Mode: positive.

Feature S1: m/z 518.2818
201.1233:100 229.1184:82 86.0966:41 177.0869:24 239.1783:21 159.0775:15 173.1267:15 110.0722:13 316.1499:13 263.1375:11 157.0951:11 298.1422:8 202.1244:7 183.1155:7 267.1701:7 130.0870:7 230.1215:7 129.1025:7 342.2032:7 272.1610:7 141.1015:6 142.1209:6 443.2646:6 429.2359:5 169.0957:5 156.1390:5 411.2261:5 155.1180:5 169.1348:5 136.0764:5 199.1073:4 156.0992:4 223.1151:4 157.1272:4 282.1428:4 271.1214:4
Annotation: Ion formula probably C22H40N5O9+. RT 206 s.
Peak assignments: m/z 316.1499 C13H22N3O6+; m/z 267.1701 C14H23N2O3+; m/z 263.1375 C14H19N2O3+; m/z 239.1783 C18H23+; m/z 229.1184 C10H17N2O4+; m/z 201.1233 C9H17N2O3+; m/z 199.1073 C9H15N2O3+; m/z 183.1155 C14H15+; m/z 177.0869 C6H13N2O4+; m/z 169.0957 C8H13N2O2+; m/z 155.1180 C8H15N2O+; m/z 141.1015 C7H13N2O+; m/z 129.1025 C6H13N2O+; m/z 86.0966 C5H12N+

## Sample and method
Source given for the study: food metagenome
Acquired on: maXis
Study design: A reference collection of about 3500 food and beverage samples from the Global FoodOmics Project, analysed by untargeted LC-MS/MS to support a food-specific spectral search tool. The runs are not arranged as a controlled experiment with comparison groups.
Extract: ethanol
Method: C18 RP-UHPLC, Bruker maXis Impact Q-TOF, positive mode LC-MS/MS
Material: food and beverage
Study: Global Foodomics dataset 3500
